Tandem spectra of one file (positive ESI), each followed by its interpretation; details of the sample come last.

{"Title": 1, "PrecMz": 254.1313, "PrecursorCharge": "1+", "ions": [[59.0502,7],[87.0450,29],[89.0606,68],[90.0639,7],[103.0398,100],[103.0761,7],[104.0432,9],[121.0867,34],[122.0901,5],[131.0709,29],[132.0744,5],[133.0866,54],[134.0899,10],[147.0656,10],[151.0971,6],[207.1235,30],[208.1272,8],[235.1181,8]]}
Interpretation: By mass alone: 59.0502 C3H7O+. RT = 292 s

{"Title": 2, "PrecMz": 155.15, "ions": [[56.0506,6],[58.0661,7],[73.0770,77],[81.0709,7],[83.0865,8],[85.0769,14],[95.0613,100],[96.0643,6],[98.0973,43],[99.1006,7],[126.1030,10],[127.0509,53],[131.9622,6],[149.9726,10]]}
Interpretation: No confident match or formula. RT = 323 s

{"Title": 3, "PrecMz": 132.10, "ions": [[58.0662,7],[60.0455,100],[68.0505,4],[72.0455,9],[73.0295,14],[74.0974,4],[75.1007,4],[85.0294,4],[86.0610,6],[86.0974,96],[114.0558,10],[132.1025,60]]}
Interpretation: By mass alone: 86.0610 C4H8NO+, 72.0455 C3H6NO+, 58.0662 C3H8N+. RT = 304 s

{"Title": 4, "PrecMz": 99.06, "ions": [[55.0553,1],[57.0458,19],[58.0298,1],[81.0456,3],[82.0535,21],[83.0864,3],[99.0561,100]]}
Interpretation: Not annotated. RT = 348 s

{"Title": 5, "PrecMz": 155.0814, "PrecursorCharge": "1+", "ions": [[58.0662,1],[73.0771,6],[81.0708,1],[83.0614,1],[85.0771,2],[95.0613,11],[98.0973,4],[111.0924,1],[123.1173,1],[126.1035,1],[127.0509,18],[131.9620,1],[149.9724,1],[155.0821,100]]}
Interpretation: By mass alone: 127.0509 C5H7N2O2+, 95.0613 C5H7N2+, 85.0771 C4H9N2+, 73.0771 C3H9N2+, 58.0662 C3H8N+. RT = 319 s

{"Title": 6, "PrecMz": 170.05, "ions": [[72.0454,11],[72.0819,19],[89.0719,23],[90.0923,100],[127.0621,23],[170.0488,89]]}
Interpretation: By mass alone: 90.0923 C4H12NO+, 72.0819 C4H10N+. RT = 329 s

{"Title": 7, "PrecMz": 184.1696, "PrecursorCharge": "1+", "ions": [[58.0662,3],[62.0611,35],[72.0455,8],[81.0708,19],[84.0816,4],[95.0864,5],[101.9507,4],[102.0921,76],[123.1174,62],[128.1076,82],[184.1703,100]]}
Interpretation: By mass alone: 128.1076 C7H14NO+, 123.1174 C9H15+, 102.0921 C5H12NO+, 81.0708 C6H9+, 62.0611 C2H8NO+. RT = 352 s

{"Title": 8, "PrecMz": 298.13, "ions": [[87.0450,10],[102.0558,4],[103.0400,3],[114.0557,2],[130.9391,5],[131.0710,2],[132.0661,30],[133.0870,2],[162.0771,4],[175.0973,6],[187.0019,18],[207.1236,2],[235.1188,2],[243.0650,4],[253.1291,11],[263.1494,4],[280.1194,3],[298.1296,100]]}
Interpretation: By mass alone: 132.0661 C5H10NO3+, 114.0557 C5H8NO2+, 103.0400 C4H7O3+, 102.0558 C4H8NO2+, 87.0450 C4H7O2+. RT = 322 s

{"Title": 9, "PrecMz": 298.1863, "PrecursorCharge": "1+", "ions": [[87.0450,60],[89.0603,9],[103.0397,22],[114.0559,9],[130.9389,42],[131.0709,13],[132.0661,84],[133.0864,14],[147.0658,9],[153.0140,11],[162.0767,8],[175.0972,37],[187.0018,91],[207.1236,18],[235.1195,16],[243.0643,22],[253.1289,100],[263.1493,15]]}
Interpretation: By mass alone: 114.0559 C5H8NO2+, 89.0603 C4H9O2+, 87.0450 C4H7O2+. RT = 318 s

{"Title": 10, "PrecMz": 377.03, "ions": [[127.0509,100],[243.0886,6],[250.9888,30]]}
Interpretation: By mass alone: 127.0509 C5H7N2O2+. RT = 284 s

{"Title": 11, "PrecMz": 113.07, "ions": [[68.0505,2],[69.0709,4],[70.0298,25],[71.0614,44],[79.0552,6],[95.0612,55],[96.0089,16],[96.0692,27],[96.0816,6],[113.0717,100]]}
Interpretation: By mass alone: 95.0612 C5H7N2+, 71.0614 C3H7N2+, 69.0709 C5H9+. RT = 302 s

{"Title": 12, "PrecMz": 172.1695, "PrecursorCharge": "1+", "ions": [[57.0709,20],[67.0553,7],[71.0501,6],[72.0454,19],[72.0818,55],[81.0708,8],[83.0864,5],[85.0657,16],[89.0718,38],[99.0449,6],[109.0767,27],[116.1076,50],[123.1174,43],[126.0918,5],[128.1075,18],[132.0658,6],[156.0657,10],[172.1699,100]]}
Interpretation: By mass alone: 116.1076 C6H14NO+, 85.0657 C5H9O+, 72.0818 C4H10N+, 72.0454 C3H6NO+, 57.0709 C4H9+. RT = 347 s

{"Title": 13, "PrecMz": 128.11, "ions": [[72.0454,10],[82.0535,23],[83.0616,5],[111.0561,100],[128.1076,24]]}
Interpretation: By mass alone: 72.0454 C3H6NO+. RT = 308 s

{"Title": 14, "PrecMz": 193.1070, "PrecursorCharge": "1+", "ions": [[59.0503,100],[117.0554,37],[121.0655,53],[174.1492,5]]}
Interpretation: By mass alone: 117.0554 C5H9O3+. RT = 304 s

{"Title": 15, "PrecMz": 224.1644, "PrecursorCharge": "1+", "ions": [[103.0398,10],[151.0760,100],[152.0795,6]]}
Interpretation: Not annotated. RT = 290 s

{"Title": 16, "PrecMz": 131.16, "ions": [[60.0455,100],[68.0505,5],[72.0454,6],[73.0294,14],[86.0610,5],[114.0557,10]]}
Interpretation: No annotation. RT = 333 s

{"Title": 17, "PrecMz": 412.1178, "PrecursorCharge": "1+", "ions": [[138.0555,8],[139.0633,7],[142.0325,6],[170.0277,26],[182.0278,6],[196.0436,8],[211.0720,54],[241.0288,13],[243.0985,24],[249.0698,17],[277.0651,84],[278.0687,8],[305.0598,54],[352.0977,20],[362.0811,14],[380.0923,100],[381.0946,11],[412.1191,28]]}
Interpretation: Unknown. RT = 347 s

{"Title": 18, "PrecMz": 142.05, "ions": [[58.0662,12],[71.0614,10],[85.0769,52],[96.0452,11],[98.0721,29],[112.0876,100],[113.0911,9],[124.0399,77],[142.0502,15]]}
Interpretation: By mass alone: 124.0399 C6H6NO2+, 96.0452 C5H6NO+, 58.0662 C3H8N+. RT = 317 s

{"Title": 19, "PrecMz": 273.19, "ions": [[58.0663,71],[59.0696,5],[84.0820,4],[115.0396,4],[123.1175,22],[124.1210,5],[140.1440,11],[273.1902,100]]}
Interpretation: By mass alone: 123.1175 C9H15+. RT = 288 s

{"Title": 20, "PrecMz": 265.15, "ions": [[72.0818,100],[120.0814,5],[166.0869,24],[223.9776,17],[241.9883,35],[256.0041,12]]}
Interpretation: By mass alone: 120.0814 C8H10N+, 72.0818 C4H10N+. RT = 296 s

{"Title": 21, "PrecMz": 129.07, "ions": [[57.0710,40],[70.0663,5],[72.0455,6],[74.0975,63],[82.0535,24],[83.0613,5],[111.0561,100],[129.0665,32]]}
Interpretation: Unassigned. RT = 308 s

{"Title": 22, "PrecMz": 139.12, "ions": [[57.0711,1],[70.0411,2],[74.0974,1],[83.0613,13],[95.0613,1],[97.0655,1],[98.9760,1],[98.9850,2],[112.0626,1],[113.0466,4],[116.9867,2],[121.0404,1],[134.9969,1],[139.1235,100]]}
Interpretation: Not annotated. RT = 300 s

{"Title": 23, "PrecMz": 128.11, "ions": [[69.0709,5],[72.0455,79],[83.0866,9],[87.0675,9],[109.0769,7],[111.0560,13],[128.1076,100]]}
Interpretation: By mass alone: 83.0866 C6H11+, 72.0455 C3H6NO+, 69.0709 C5H9+. RT = 330 s

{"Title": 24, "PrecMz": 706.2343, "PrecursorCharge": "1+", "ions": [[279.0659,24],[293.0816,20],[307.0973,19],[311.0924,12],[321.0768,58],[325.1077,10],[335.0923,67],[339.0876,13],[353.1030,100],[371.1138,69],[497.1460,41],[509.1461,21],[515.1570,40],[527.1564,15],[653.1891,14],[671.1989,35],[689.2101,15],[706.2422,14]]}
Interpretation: No annotation. RT = 352 s

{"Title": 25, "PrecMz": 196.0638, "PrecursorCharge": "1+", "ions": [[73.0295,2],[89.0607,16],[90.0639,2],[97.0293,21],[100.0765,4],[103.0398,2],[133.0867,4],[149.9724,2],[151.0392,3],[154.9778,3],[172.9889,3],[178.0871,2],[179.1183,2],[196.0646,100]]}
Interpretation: By mass alone: 133.0867 C6H13O3+, 103.0398 C4H7O3+, 100.0765 C5H10NO+, 89.0607 C4H9O2+, 73.0295 C3H5O2+. RT = 330 s

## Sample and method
Organism: Avena barbata
Instrument: Q Exactive
Preparation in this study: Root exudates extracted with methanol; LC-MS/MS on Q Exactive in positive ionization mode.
Extract: methanol
Method: positive mode, MS/MS, Q Exactive
Material: root exudate
Setting: hydroponic culture
Time: 3 weeks
Data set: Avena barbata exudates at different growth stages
